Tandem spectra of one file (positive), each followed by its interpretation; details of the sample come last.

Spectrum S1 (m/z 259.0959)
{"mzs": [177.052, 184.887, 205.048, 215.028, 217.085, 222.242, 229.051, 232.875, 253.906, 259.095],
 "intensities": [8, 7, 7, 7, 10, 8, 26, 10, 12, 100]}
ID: Best ion formula, uncertain: C15H15O4+. tR 733 s.

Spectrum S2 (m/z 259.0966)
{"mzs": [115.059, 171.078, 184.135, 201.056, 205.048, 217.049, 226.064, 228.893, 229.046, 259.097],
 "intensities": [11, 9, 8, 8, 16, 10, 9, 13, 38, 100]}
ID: Likely formula C15H14O4 ([M+H]+, ion C15H15O4+). tR 724 s.

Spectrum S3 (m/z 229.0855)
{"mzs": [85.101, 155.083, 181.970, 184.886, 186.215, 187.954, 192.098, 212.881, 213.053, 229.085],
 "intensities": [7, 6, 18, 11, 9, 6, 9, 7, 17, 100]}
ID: Ion formula C14H13O3+; adduct and structure open. This scan alone may not settle the call. tR 715 s.

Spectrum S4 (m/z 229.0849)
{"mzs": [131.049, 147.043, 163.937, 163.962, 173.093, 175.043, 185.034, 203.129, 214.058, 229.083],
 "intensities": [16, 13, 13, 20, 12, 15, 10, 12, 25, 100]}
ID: Ion formula C14H13O3+; adduct and structure open. This scan alone may not settle the call. tR 704 s.

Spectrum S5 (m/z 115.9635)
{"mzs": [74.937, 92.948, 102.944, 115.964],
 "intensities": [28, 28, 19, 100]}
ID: Likely inorganic or metal-containing ion. This scan alone may not settle the call. Estimated probability 0.77. tR 711 s.

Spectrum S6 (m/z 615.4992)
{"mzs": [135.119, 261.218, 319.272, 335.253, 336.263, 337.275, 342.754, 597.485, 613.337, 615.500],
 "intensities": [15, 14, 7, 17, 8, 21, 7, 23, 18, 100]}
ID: Ion formula C39H67O5+; adduct and structure open. This scan alone may not settle the call. tR 701 s.

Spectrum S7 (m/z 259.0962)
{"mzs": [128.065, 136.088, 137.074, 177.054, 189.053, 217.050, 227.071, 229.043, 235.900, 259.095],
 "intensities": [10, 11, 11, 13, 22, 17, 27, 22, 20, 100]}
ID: Ion formula C15H15O4+; adduct and structure open. tR 708 s.

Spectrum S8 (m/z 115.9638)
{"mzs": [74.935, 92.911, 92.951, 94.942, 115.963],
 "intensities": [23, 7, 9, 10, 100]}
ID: Likely inorganic or metal-containing ion. This scan alone may not settle the call. Estimated probability 0.77. tR 691 s.

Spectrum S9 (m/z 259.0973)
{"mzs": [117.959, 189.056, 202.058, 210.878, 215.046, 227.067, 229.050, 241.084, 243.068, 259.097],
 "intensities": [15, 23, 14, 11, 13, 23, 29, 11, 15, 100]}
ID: Best ion formula, uncertain: C15H15O4+. tR 702 s.

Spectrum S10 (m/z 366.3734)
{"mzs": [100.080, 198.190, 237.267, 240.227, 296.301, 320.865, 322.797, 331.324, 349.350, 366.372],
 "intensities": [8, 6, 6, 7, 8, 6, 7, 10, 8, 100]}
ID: Best ion formula, uncertain: C24H48NO+. tR 735 s.

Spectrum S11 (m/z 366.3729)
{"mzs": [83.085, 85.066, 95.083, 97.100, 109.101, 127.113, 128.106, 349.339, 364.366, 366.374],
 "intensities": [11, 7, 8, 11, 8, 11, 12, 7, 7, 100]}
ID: Best ion formula, uncertain: C24H48NO+. tR 733 s.

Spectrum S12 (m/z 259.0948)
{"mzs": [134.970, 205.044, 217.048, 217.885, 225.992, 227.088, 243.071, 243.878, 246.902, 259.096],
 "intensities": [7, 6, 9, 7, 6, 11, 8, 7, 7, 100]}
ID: Ion formula C15H15O4+; adduct and structure open. This scan alone may not settle the call. tR 731 s.

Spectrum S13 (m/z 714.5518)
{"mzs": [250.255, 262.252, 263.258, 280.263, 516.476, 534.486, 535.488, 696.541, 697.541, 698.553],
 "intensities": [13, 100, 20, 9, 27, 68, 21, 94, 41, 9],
 "annotation": ["C17H32N+", "C18H32N+", "", "C18H34NO+", "C34H62NO2+", "C34H64NO3+", "", "C40H74NO8+ loss of H2O", "", ""]}
ID: A weak lead: HexCer 34:2;O3, C40H75NO9, [M+H]+. Estimated probability 0.51. tR 703 s.

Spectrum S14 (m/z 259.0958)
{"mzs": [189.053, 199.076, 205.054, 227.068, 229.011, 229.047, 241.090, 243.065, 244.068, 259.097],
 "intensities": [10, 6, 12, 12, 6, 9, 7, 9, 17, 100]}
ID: Likely formula C15H14O4 ([M+H]+, ion C15H15O4+). tR 692 s.

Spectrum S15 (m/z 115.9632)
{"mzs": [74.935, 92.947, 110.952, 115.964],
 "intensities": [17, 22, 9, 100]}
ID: Likely inorganic or metal-containing ion. Estimated probability 0.80. tR 719 s.

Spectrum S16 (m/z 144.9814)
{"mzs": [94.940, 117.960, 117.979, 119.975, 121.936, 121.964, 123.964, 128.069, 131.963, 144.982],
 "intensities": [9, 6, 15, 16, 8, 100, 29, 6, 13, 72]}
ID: Likely inorganic or metal-containing ion. Estimated probability 0.80. tR 729 s.

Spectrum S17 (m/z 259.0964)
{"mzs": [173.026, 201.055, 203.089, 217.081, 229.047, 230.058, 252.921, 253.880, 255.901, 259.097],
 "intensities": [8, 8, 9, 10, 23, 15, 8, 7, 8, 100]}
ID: Ion formula C15H15O4+; adduct and structure open. tR 716 s.

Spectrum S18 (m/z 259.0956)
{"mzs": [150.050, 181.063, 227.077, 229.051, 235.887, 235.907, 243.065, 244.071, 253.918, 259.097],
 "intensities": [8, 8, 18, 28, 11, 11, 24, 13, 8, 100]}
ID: Best ion formula, uncertain: C15H15O4+. tR 696 s.

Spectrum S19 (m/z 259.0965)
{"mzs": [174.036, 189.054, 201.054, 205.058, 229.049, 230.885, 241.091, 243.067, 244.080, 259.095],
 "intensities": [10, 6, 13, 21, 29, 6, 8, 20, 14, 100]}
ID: Likely formula C15H14O4 ([M+H]+, ion C15H15O4+). tR 706 s.

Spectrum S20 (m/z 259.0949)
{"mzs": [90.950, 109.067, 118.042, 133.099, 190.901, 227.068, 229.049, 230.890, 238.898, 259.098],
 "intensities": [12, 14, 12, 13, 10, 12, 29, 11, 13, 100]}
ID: Ion formula C15H15O4+; adduct and structure open. This scan alone may not settle the call. tR 722 s.

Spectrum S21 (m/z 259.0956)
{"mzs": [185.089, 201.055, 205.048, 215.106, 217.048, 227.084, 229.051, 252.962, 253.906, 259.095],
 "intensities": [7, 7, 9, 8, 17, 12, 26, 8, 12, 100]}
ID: Best ion formula, uncertain: C15H15O4+. tR 718 s.

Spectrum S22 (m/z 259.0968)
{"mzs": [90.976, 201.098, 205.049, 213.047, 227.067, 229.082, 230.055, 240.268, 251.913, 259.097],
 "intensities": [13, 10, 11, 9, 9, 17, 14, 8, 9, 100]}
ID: Ion formula C15H15O4+; adduct and structure open. This scan alone may not settle the call. tR 727 s.

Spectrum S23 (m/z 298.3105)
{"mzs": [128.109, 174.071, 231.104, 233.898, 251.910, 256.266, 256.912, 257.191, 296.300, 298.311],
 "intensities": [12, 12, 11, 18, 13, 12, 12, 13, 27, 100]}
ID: Best ion formula, uncertain: C19H40NO+. Much of the strong signal is not assigned to this ion. tR 705 s.

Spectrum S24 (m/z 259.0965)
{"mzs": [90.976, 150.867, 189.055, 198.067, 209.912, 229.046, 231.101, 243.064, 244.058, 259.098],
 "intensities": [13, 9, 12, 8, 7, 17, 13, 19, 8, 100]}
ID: Ion formula C15H15O4+; adduct and structure open. tR 732 s.

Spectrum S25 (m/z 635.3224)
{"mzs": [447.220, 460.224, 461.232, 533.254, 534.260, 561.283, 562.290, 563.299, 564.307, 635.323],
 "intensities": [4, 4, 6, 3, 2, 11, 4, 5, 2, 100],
 "annotation": ["C28H31O5+", "", "", "", "", "", "", "", "", "C35H48NaO9+ precursor"]}
ID: Best ion formula, uncertain: C35H48NaO9+. This scan alone may not settle the call. Estimated probability 0.79. tR 695 s.

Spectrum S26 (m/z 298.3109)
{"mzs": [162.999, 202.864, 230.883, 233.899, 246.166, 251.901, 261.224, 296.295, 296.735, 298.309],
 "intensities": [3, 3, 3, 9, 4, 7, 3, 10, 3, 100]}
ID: Ion formula C19H40NO+; adduct and structure open. tR 701 s.

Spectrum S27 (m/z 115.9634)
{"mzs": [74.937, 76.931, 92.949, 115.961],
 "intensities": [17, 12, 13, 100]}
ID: Likely inorganic or metal-containing ion. Estimated probability 0.80. tR 735 s.

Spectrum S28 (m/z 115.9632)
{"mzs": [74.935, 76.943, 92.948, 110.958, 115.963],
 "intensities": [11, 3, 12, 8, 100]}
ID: Likely inorganic or metal-containing ion. Estimated probability 0.80. tR 718 s.

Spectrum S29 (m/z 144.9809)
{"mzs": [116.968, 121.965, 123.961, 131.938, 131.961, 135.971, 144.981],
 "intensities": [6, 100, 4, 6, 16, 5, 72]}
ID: Best ion formula, uncertain: C2H7ClO3P+. This scan alone may not settle the call. Much of the strong signal is not assigned to this ion. tR 730 s.

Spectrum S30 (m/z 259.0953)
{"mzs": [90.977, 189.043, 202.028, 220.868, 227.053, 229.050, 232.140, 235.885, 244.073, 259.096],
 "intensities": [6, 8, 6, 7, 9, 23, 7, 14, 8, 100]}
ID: Ion formula C15H15O4+; adduct and structure open. This scan alone may not settle the call. tR 719 s.

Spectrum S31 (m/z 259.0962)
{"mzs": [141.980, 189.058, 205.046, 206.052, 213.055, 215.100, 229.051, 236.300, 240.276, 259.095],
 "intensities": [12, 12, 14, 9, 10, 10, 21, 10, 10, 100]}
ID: Best ion formula, uncertain: C15H15O4+. tR 712 s.

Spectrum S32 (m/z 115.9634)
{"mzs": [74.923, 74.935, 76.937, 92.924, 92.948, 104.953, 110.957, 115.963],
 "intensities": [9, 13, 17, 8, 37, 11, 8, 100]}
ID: Likely inorganic or metal-containing ion. Estimated probability 0.80. tR 737 s.

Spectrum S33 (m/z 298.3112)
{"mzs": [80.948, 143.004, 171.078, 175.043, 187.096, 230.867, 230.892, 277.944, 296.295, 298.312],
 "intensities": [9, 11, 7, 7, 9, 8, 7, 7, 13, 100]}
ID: Best ion formula, uncertain: C19H40NO+. This scan alone may not settle the call. tR 703 s.

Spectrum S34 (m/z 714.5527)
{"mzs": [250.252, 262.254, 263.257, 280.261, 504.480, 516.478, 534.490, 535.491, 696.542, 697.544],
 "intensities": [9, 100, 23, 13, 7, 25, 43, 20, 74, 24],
 "annotation": ["C17H32N+", "C18H32N+", "", "C18H34NO+", "C33H62NO2+", "C34H62NO2+", "C34H64NO3+", "", "C40H74NO8+ loss of H2O", ""]}
ID: A weak lead: HexCer 34:2;O3, C40H75NO9, [M+H]+. Estimated probability 0.51. tR 701 s.

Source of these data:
Source: Citrus sinensis
MS platform: maXis 4G
Preparation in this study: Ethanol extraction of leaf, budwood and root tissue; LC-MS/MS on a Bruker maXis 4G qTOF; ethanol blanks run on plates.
Health: Sick
Material: Leaf
Extract: ethanol
Strain: Hamlin scion
Genotype: rootstock Swingle
Setting: orchard grove
Disease rating: 3.5
Title: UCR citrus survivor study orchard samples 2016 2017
